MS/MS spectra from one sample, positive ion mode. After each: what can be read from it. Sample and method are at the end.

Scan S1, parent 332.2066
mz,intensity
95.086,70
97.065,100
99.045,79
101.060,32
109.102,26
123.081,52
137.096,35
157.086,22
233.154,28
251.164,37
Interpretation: C16H30NO6+; most likely C16H26O6 as [M+NH4]+. No structure assigned. RT = 7.8 min.
Peak formulas, by exact mass: 251.164: C15H23O3+ loss of CH7NO3 | 233.154: C15H21O2+ loss of CH9NO4 | 157.086: C8H13O3+ loss of C8H17NO3 | 109.102: C8H13+ | 101.060: C5H9O2+ | 99.045: C5H7O2+ | 97.065: C6H9O+ | 95.086: C7H11+

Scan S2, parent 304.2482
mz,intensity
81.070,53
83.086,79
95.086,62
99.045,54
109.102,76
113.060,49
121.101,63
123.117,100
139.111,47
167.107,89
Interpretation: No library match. Formula candidates: C16H34NO4+ (91% of fragment height). Under C16H34NO4+: peaks explained: 167.107 C10H15O2+, 139.111 C9H15O+, 123.117 C9H15+, 113.060 C6H9O2+, 109.102 C8H13+, 99.045 C5H7O2+, 95.086 C7H11+, 83.086 C6H11+, 81.070 C6H9+. RT = 7.9 min

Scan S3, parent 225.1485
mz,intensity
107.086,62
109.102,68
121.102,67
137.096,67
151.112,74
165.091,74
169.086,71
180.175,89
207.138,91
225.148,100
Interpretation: C13H21O3+; most likely C13H20O3 as [M+H]+. No structure assigned. A better scan would help confirm this. RT = 8.1 min.
Peak formulas, by exact mass: 225.148: C13H21O3+ precursor | 207.138: C13H19O2+ loss of H2O | 169.086: C9H13O3+ loss of C4H8 | 165.091: C10H13O2+ loss of C3H8O | 151.112: C10H15O+ loss of C3H6O2 | 109.102: C8H13+ loss of C5H8O3 | 107.086: C8H11+ loss of C5H10O3

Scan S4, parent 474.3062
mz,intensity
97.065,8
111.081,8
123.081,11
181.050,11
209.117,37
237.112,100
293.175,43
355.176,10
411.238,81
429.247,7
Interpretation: Tentative composition C24H44NO8+. This spectrum alone may not be enough to confirm it. RT = 8.1 min.
Peak formulas, by exact mass: 429.247: C22H37O8+ loss of C2H7N | 411.238: C22H35O7+ loss of C2H9NO | 237.112: C13H17O4+ | 209.117: C12H17O3+ | 181.050: C9H9O4+ | 111.081: C7H11O+ | 97.065: C6H9O+

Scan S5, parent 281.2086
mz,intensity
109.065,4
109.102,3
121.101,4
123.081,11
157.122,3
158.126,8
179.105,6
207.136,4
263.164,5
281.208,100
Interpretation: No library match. No formula scored well. RT = 7.9 min

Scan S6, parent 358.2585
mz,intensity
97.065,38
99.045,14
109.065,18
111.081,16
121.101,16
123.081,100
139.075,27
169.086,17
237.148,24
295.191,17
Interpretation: C19H36NO5+; most likely C19H32O5 as [M+NH4]+. No structure assigned. RT = 7.7 min.
Peak formulas, by exact mass: 295.191: C17H27O4+ loss of C2H9NO | 169.086: C9H13O3+ loss of C10H23NO2 | 139.075: C8H11O2+ | 111.081: C7H11O+ | 109.065: C7H9O+ | 99.045: C5H7O2+ | 97.065: C6H9O+

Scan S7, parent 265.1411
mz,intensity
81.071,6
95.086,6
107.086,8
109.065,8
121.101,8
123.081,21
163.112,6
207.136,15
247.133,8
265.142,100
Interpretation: Tentatively the lipid FA 13:2;O2 (C13H22O4, [M+Na]+). Another ion of the same compound would help confirm this. RT = 7.7 min.
Peak formulas, by exact mass: 265.142: C13H22NaO4+ precursor | 247.133: C13H20NaO3+ loss of H2O | 207.136: C11H20NaO2+ loss of C2H2O2 | 163.112: C11H15O+ loss of C2H7NaO3 | 109.065: C7H9O+ loss of C6H13NaO3 | 107.086: C8H11+ loss of C5H11NaO4 | 95.086: C7H11+ loss of C6H11NaO4 | 81.071: C6H9+ loss of C7H13NaO4

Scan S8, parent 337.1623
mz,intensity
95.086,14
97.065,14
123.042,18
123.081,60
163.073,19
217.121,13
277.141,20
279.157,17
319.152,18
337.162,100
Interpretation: C16H26NaO6+; most likely C16H26O6 as [M+Na]+. No structure assigned. RT = 7.8 min.
Peak formulas, by exact mass: 337.162: C16H26NaO6+ precursor | 319.152: C16H24NaO5+ loss of H2O | 279.157: C14H24NaO4+ loss of C2H2O2 | 277.141: C14H22NaO4+ loss of C2H4O2 | 217.121: C12H18NaO2+ loss of C4H8O4 | 163.073: C8H12NaO2+ loss of C8H14O4 | 123.042: C5H8NaO2+ | 97.065: C6H9O+ | 95.086: C7H11+

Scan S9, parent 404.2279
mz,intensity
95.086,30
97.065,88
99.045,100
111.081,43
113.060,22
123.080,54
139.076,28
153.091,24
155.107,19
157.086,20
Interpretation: Tentative composition C19H34NO8+. Another ion of the same compound would help confirm this. RT = 8.0 min.
Peak formulas, by exact mass: 157.086: C8H13O3+ | 155.107: C9H15O2+ | 153.091: C9H13O2+ | 139.076: C8H11O2+ | 113.060: C6H9O2+ | 111.081: C7H11O+ | 99.045: C5H7O2+ | 97.065: C6H9O+ | 95.086: C7H11+

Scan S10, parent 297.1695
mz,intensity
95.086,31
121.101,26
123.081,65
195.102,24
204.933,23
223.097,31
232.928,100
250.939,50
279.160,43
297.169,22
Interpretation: Ion formula C16H25O5+; adduct and structure open. RT = 7.9 min.
Peak formulas, by exact mass: 297.169: C16H25O5+ precursor | 279.160: C16H23O4+ loss of H2O | 223.097: C12H15O4+ loss of C4H10O | 195.102: C11H15O3+ loss of C5H10O2 | 95.086: C7H11+

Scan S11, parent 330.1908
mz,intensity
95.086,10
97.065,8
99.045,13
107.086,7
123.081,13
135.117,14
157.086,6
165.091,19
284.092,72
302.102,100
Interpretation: C16H28NO6+; most likely C16H24O6 as [M+NH4]+. No structure assigned. Much of the strong signal is not assigned to this ion. RT = 7.5 min

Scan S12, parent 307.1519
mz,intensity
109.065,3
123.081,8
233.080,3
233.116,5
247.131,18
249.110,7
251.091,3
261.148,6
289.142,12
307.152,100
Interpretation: C15H24NaO5+; most likely C15H24O5 as [M+Na]+. No structure assigned. RT = 7.7 min.
Peak formulas, by exact mass: 307.152: C15H24NaO5+ precursor | 289.142: C15H22NaO4+ loss of H2O | 261.148: C14H22NaO3+ loss of CH2O2 | 251.091: C11H16NaO5+ loss of C4H8 | 249.110: C12H18NaO4+ loss of C3H6O | 247.131: C13H20NaO3+ loss of C2H4O2 | 233.116: C12H18NaO3+ loss of C3H6O2 | 233.080: C11H14NaO4+ loss of C4H10O | 109.065: C7H9O+ loss of C8H15NaO4

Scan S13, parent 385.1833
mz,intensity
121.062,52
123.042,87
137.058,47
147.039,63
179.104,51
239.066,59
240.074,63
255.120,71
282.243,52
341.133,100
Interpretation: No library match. No formula scored well. RT = 7.6 min

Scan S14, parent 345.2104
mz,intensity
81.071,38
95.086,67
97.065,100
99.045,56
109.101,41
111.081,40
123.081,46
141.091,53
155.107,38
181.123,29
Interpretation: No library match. Formula candidates: C18H33O4S+ (96% of fragment height). Fragments with one fitting formula: 109.101 C8H13+, 95.086 C7H11+, 81.071 C6H9+. RT = 7.9 min

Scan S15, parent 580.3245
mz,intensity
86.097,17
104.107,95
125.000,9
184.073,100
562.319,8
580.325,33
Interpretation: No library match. Formula candidates: C27H51NO10P+ (100% of fragment height). Fragments with one fitting formula: 104.107 C5H14NO+, 86.097 C5H12N+. Often a marker: 104.107 (choline); isomers are possible. RT = 7.7 min

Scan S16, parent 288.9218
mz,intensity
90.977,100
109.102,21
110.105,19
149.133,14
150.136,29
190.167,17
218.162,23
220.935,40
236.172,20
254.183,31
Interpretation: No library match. No formula scored well. RT = 7.7 min

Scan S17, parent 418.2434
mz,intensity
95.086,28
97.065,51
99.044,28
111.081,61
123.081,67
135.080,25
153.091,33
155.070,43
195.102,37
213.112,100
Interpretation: C20H36NO8+; most likely C20H32O8 as [M+NH4]+. No structure assigned. RT = 7.7 min.
Peak formulas, by exact mass: 213.112: C11H17O4+ | 195.102: C11H15O3+ | 155.070: C8H11O3+ | 153.091: C9H13O2+ | 135.080: C9H11O+ | 111.081: C7H11O+ | 99.044: C5H7O2+ | 97.065: C6H9O+ | 95.086: C7H11+

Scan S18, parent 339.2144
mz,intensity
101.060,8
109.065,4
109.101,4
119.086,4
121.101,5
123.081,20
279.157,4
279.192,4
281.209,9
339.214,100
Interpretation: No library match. No formula scored well. Fragments with one fitting formula: 119.086 C9H11+, 109.101 C8H13+. RT = 7.8 min

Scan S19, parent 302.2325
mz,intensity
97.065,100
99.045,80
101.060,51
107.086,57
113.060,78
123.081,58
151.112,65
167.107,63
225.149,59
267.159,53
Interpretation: C16H32NO4+; most likely C16H28O4 as [M+NH4]+. No structure assigned. RT = 7.7 min.
Peak formulas, by exact mass: 225.149: C13H21O3+ loss of C3H11NO | 151.112: C10H15O+ loss of C6H17NO3 | 113.060: C6H9O2+ loss of C10H23NO2 | 107.086: C8H11+ loss of C8H21NO4 | 101.060: C5H9O2+ | 99.045: C5H7O2+ | 97.065: C6H9O+

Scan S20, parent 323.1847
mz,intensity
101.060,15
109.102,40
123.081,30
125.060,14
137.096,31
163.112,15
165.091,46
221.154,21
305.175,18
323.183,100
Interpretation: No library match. Formula candidates: C18H27O5+ (88% of fragment height). The first would be C18H26O5 as [M+H]+. Under C18H27O5+: fragments: 305.175 C18H25O4+, 221.154 C14H21O2+, 165.091 C10H13O2+, 163.112 C11H15O+, 125.060 C7H9O2+, 109.102 C8H13+, 101.060 C5H9O2+. Precursor loses H2O to 305.175. RT = 7.8 min

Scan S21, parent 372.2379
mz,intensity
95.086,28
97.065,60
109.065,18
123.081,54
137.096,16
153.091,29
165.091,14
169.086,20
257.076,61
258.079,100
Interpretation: C19H34NO6+; most likely C19H30O6 as [M+NH4]+. No structure assigned. RT = 7.6 min.
Peak formulas, by exact mass: 169.086: C9H13O3+ | 165.091: C10H13O2+ | 153.091: C9H13O2+ | 109.065: C7H9O+ | 97.065: C6H9O+ | 95.086: C7H11+

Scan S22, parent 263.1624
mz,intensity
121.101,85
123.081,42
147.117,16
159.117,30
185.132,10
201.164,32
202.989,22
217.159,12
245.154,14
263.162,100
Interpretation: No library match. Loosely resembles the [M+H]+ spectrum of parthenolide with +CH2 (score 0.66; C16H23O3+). Formula candidates: C16H23O3+ (90% of fragment height). Under C16H23O3+: fragment formulas: 245.154 C16H21O2+, 217.159 C15H21O+, 201.164 C15H21+, 185.132 C14H17+, 159.117 C12H15+, 147.117 C11H15+. Precursor loses H2O to 245.154, CH2O2 to 217.159. RT = 7.9 min

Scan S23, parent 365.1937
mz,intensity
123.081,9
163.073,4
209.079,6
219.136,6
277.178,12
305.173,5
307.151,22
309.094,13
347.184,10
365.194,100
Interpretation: C18H30NaO6+; most likely C18H30O6 as [M+Na]+. No structure assigned. RT = 7.6 min.
Peak formulas, by exact mass: 365.194: C18H30NaO6+ precursor | 347.184: C18H28NaO5+ loss of H2O | 307.151: C15H24NaO5+ loss of C3H6O | 305.173: C16H26NaO4+ loss of C2H4O2 | 277.178: C15H26NaO3+ loss of C3H4O3 | 219.136: C12H20NaO2+ loss of C6H10O4 | 209.079: C9H14NaO4+ loss of C9H16O2 | 163.073: C8H12NaO2+

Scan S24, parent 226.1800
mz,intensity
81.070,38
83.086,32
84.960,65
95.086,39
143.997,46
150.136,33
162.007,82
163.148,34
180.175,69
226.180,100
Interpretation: Tentative composition C13H24NO2+. RT = 7.7 min.
Peak formulas, by exact mass: 226.180: C13H24NO2+ precursor | 180.175: C12H22N+ loss of CH2O2 | 163.148: C12H19+ loss of CH5NO2 | 95.086: C7H11+ loss of C6H13NO2 | 83.086: C6H11+ loss of C7H13NO2 | 81.070: C6H9+ loss of C7H15NO2

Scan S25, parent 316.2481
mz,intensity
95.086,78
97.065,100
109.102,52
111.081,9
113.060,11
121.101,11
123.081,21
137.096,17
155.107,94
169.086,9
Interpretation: C17H34NO4+; most likely C17H30O4 as [M+NH4]+. No structure assigned. RT = 8.0 min.
Peak formulas, by exact mass: 169.086: C9H13O3+ loss of C8H21NO | 155.107: C9H15O2+ loss of C8H19NO2 | 113.060: C6H9O2+ | 111.081: C7H11O+ | 109.102: C8H13+ | 97.065: C6H9O+ | 95.086: C7H11+

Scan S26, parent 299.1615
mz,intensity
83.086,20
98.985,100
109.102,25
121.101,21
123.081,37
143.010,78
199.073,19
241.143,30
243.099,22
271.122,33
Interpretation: Tentatively Bis(2-butoxyethyl) hydrogen phosphate, CCCCOCCOP(=O)(O)OCCOCCCC or a related isomer (C12H27O6P, [M+H]+). Likely class: Organic phosphoric acids and derivatives. RT = 7.7 min.
Possible structures for C12H27O6P [M+H]+ (probability): Bis(2-butoxyethyl) hydrogen phosphate, CCCCOCCOP(=O)(O)OCCOCCCC: 0.14 | other: 0.86
Peak formulas, by exact mass: 243.099: C8H20O6P+ loss of C4H8 | 199.073: C6H16O5P+ loss of C6H12O | 143.010: C2H8O5P+ loss of C10H20O | 109.102: C8H13+ loss of C4H15O6P | 98.985: H4O4P+ | 83.086: C6H11+

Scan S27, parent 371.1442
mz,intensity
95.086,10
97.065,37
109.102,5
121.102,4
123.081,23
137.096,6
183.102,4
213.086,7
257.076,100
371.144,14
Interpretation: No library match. Formula candidates: C16H23N2O8+ (95% of fragment height). Fragments with one fitting formula: 95.086 C7H11+. RT = 7.7 min

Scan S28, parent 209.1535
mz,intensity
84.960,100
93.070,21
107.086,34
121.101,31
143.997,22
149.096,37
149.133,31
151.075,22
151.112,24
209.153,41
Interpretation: Ion formula C13H21O2+; adduct and structure open. RT = 7.6 min.
Peak formulas, by exact mass: 209.153: C13H21O2+ precursor | 151.112: C10H15O+ loss of C3H6O | 151.075: C9H11O2+ loss of C4H10 | 149.133: C11H17+ loss of C2H4O2 | 149.096: C10H13O+ loss of C3H8O | 107.086: C8H11+ loss of C5H10O2 | 93.070: C7H9+ loss of C6H12O2

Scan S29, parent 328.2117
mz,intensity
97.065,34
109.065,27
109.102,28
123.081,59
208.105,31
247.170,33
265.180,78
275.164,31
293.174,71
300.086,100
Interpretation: C17H30NO5+; most likely C17H26O5 as [M+NH4]+. No structure assigned. RT = 7.8 min.
Peak formulas, by exact mass: 293.174: C17H25O4+ loss of H2O + NH3 | 275.164: C17H23O3+ loss of 2 H2O + NH3 | 265.180: C16H25O3+ loss of CH5NO2 | 247.170: C16H23O2+ loss of CH7NO3 | 109.102: C8H13+ | 109.065: C7H9O+ | 97.065: C6H9O+

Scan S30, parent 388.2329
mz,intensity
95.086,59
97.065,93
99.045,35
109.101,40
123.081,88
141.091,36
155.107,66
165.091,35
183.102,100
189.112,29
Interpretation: Tentative composition C19H34NO7+. RT = 7.8 min.
Peak formulas, by exact mass: 189.112: C9H17O4+ loss of C10H17NO3 | 183.102: C10H15O3+ | 165.091: C10H13O2+ | 155.107: C9H15O2+ | 141.091: C8H13O2+ | 109.101: C8H13+ | 99.045: C5H7O2+ | 97.065: C6H9O+ | 95.086: C7H11+

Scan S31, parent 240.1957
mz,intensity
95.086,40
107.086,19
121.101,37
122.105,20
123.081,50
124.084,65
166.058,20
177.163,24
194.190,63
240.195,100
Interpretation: Ion formula C14H26NO2+; adduct and structure open. RT = 8.0 min.
Peak formulas, by exact mass: 240.195: C14H26NO2+ precursor | 194.190: C13H24N+ loss of CH2O2 | 177.163: C13H21+ loss of CH5NO2 | 107.086: C8H11+ loss of C6H15NO2 | 95.086: C7H11+ loss of C7H15NO2

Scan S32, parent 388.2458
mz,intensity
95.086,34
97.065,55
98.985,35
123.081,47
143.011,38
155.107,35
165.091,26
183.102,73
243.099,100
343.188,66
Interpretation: C16H39NO7P+; most likely C16H35O7P as [M+NH4]+. No structure assigned. RT = 8.1 min.
Peak formulas, by exact mass: 343.188: C14H32O7P+ loss of C2H7N | 243.099: C8H20O6P+ loss of C8H19NO | 183.102: C10H15O3+ | 165.091: C10H13O2+ | 155.107: C9H15O2+ | 143.011: C2H8O5P+ | 98.985: H4O4P+ | 97.065: C6H9O+ | 95.086: C7H11+

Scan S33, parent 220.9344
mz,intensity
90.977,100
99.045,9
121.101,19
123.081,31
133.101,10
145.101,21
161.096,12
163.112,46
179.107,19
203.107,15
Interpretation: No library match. No formula scored well. RT = 7.9 min

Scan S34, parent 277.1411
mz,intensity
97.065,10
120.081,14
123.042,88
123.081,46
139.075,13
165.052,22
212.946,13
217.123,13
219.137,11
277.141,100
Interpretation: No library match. No formula scored well. Fragments with one fitting formula: 120.081 C8H10N+. Often a marker: 120.081 (phenylalanine immonium); isomers are possible. RT = 7.5 min

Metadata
Instrument: Q Exactive
Method: IODA acquisition, positive mode
Run type: blank
Dataset: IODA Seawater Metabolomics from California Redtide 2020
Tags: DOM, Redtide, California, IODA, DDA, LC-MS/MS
